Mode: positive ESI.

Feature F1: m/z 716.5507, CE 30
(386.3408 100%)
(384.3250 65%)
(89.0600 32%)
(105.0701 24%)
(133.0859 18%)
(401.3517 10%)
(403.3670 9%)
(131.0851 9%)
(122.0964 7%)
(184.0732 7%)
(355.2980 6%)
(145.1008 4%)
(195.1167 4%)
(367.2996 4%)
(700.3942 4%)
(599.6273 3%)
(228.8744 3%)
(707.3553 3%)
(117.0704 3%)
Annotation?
Low-mass fragments fit 133.0859 C6H13O3+, 122.0964 C8H12N+, 105.0701 C8H9+, 89.0600 C4H9O2+. The spectrum may be mixed. tR 11.1 min.

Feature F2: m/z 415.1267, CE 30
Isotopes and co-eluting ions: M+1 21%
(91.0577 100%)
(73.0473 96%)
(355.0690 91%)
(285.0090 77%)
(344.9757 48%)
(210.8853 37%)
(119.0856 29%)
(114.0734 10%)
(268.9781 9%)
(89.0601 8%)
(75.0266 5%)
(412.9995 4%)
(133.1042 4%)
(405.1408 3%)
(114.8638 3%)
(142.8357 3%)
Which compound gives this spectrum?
Likely siloxane background ion. tR 11.0 min.

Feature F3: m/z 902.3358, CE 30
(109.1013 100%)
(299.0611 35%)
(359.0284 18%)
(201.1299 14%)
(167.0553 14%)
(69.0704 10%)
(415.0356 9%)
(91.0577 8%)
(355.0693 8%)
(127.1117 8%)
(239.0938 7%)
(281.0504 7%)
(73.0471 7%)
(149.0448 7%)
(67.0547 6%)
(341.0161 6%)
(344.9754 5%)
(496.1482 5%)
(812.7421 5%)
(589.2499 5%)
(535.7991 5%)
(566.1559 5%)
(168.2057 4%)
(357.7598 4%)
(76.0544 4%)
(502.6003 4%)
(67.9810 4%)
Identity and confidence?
Low-mass fragments fit 149.0448 C5H9O5+, 127.1117 C8H15O+, 109.1013 C8H13+, 69.0704 C5H9+, 67.0547 C5H7+. tR 11.2 min.

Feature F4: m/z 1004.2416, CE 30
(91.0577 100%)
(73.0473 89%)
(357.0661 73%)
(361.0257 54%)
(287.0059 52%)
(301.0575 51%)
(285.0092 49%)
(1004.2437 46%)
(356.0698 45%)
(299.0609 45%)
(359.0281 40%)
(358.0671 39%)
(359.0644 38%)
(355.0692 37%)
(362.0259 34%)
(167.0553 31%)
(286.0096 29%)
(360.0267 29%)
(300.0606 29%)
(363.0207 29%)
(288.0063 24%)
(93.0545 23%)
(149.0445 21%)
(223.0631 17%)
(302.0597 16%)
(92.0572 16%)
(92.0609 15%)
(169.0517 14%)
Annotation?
Low-mass fragments fit 149.0445 C5H9O5+, 93.0545 C3H9O3+. The spectrum may be mixed. tR 11.1 min.

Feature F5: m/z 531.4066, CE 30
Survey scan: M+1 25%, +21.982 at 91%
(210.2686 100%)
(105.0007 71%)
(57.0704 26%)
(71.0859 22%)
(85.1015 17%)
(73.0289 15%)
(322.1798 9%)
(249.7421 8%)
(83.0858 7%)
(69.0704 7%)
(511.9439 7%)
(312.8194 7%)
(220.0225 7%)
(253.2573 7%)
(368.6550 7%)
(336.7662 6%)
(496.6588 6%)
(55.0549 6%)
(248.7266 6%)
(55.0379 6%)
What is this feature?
Ion C30H59O5S+, likely [M+H]+ of C30H58O5S; structure open. tR 11.2 min.
Fragment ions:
55.0549: C4H7+
57.0704: C4H9+
69.0704: C5H9+
71.0859: C5H11+
73.0289: C3H5O2+
83.0858: C6H11+
85.1015: C6H13+
105.0007: C3H5O2S+
Structure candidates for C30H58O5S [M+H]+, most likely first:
Didodecyl 3,3'-sulphinylbispropionate, CCCCCCCCCCCCOC(=O)CC[S+]([O-])CCC(=O)OCCCCCCCCCCCC 0.46
not listed 0.54

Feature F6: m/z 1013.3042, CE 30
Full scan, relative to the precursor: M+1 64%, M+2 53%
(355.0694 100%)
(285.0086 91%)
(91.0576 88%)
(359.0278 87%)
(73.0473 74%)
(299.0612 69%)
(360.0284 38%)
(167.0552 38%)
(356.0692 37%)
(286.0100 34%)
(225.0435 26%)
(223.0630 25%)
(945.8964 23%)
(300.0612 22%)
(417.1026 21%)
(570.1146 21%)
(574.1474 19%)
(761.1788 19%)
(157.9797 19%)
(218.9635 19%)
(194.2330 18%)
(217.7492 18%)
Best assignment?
Likely siloxane background ion. tR 11.1 min.

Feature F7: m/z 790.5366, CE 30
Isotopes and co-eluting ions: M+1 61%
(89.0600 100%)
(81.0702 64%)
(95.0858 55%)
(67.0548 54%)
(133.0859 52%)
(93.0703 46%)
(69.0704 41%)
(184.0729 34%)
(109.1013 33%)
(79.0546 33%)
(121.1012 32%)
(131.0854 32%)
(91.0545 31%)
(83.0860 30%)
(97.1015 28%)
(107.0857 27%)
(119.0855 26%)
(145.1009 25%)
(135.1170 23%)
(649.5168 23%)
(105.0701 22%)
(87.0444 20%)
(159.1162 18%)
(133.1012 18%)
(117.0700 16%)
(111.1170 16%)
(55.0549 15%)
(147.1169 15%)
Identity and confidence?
Ion formula probably C45H77NO8P+. tR 11.2 min.
Fragment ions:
55.0549: C4H7+
67.0548: C5H7+
69.0704: C5H9+
79.0546: C6H7+
81.0702: C6H9+
83.0860: C6H11+
87.0444: C4H7O2+
91.0545: C7H7+
93.0703: C7H9+
95.0858: C7H11+
97.1015: C7H13+
105.0701: C8H9+
107.0857: C8H11+
109.1013: C8H13+
111.1170: C8H15+
117.0700: C9H9+
119.0855: C9H11+
121.1012: C9H13+
131.0854: C10H11+
133.1012: C10H13+
135.1170: C10H15+
145.1009: C11H13+
147.1169: C11H15+
159.1162: C12H15+
184.0729: C5H15NO4P+

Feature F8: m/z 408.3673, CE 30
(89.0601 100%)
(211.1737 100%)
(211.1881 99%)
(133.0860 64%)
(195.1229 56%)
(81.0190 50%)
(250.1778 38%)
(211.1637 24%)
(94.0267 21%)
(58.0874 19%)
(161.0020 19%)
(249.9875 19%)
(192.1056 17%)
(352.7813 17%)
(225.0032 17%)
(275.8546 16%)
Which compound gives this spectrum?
Ion formula probably C22H50NO5+. This spectrum alone may not be enough to confirm it. Much of the strong signal is not assigned to this ion. The spectrum may be mixed. tR 11.2 min.

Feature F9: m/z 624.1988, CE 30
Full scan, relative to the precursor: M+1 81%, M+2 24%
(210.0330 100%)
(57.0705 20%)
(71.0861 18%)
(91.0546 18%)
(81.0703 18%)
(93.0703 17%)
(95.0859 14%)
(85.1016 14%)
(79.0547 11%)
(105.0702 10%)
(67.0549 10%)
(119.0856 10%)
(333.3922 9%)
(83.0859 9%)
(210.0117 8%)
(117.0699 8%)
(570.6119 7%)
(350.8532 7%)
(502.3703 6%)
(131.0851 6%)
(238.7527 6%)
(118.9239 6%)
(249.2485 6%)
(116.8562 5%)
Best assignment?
Low-mass fragments fit 119.0856 C9H11+, 117.0699 C9H9+, 105.0702 C8H9+, 95.0859 C7H11+, 93.0703 C7H9+, 91.0546 C7H7+, 85.1016 C6H13+, 83.0859 C6H11+, 81.0703 C6H9+, 79.0547 C6H7+, 71.0861 C5H11+. tR 11.1 min.

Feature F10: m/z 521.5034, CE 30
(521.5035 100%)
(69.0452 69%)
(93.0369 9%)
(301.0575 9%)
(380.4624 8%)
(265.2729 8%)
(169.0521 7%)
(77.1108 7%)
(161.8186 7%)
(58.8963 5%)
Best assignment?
Ranked ion formulas (unconfirmed): C33H65N2O2+ (37% of fragment height). Low-mass fragments fit 69.0452 C3H5N2+. tR 11.1 min.

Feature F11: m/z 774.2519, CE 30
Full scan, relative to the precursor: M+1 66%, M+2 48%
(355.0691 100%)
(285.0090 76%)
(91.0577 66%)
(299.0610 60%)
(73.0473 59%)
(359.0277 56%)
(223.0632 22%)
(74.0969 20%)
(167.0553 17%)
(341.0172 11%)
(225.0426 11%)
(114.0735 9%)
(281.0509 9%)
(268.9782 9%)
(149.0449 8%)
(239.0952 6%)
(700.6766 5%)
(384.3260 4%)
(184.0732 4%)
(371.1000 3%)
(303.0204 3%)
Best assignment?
Likely siloxane background ion. tR 11.1 min.

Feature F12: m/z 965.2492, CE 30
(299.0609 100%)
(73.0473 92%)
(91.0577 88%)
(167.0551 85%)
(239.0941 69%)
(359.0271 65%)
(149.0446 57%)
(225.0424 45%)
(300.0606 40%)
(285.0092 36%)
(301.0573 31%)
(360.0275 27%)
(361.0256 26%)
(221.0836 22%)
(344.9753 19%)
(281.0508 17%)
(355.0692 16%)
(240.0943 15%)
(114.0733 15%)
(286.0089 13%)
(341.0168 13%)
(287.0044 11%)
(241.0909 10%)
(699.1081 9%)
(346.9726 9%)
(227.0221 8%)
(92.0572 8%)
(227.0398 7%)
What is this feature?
Low-mass fragments fit 149.0446 C5H9O5+. tR 11.1 min.

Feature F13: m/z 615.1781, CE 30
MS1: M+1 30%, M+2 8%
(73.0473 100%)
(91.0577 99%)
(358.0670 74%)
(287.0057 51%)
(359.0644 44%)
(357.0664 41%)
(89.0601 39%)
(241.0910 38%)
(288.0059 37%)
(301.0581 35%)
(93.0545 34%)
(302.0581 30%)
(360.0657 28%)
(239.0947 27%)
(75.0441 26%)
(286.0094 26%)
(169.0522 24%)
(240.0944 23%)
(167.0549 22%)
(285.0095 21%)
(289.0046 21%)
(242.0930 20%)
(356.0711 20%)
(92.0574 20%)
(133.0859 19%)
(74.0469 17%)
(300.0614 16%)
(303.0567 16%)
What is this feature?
Low-mass fragments fit 133.0859 C6H13O3+, 93.0545 C3H9O3+, 89.0601 C4H9O2+, 75.0441 C3H7O2+. tR 11.1 min.

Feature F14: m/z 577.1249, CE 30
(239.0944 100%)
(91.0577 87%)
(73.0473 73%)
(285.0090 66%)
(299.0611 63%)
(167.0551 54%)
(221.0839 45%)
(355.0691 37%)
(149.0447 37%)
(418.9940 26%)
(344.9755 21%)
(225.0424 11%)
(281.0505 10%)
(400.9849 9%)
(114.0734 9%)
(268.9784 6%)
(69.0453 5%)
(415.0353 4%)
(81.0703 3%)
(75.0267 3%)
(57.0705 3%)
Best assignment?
Low-mass fragments fit 149.0447 C5H9O5+, 69.0453 C3H5N2+. tR 11.1 min.

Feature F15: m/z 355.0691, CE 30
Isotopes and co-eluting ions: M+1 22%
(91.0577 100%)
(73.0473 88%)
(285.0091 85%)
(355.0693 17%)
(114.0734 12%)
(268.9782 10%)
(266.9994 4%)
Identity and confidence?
Likely siloxane background ion. tR 11.1 min.

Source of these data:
Instrument: Thermo Q Exactive HF-X Orbitrap
Preparation in this study: Plasma fractionated by FPLC (Superose 6); lipids extracted with MTBE/methanol/water with SPLASH internal standard; reversed-phase C30 LC-MS, Q Exactive HF-X, polarity switching, 200-1400 m/z.
Method: reversed phase C30, polarity switching
Run type: pooled QC
Sample: sec fraction: QC Pool; chromatography: Reversed phase; Thermo Accucore C30 (150 x 2.1 mm, 2.6 µm); material: Blood (plasma)
Study: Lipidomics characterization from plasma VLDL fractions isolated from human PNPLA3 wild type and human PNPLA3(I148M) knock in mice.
